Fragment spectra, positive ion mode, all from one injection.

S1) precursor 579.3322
abundant, over 33%: 579.335 [C26H52NaO12+ precursor]. less abundant, 8 to 33%: 103.076 [C5H11O2+] 155.070 173.081 217.107 251.080 361.117. low abundance, up to 8%: 89.060 [C4H9O2+] 111.044 [C6H7O2+] 133.086 147.102 [C7H15O3+] 163.028 273.064 [C11H13O8+] 433.204 [C18H34NaO10+].
Result: Ion C26H52NaO12+, likely [M+Na]+ of C26H52O12; structure open. Class: Organooxygen compounds. This ion alone may not settle the call. Confidence 0.90. Observed at 240 s.

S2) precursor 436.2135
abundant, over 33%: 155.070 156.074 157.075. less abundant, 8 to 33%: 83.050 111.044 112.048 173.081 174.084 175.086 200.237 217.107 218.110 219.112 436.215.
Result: Reads as magnesium adduct ion (MgC16H34N3O9+). Confidence 0.76. Observed at 240 s.

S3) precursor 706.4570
abundant, over 33%: 103.076 [C5H11O2+]. less abundant, 8 to 33%: 87.045 [C4H7O2+] 89.060 [C4H9O2+] 117.091 [C6H13O2+] 133.086 147.102 [C7H15O3+]. low abundance, up to 8%: 104.079 113.060 129.091 148.105 161.117 177.112 276.069 706.458 [C32H68NO15+ precursor].
Result: Tentative composition C32H68NO15+. Confidence 0.78. Observed at 241 s.
Possible structures for C32H64O15 [M+NH4]+ (probability): 30% C=CCOCCOCCOCCOCCOCCOCCOCCOCCOCCOCCOCCOCCOCCOCCOC; 3% COCCOCCOCCOCCOCCOCCOCCOCCOCCOCCOCCOCCOCCOC1CCCCO1 (in silico); 3% C=C(C)OCCOCCOCCOCCOCCOCCOCCOCCOCCOCCOCCOCCOCCOCCOC (in silico); 64% none of these

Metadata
Source: Homo sapiens
Mass spectrometer: Q Exactive
Preparation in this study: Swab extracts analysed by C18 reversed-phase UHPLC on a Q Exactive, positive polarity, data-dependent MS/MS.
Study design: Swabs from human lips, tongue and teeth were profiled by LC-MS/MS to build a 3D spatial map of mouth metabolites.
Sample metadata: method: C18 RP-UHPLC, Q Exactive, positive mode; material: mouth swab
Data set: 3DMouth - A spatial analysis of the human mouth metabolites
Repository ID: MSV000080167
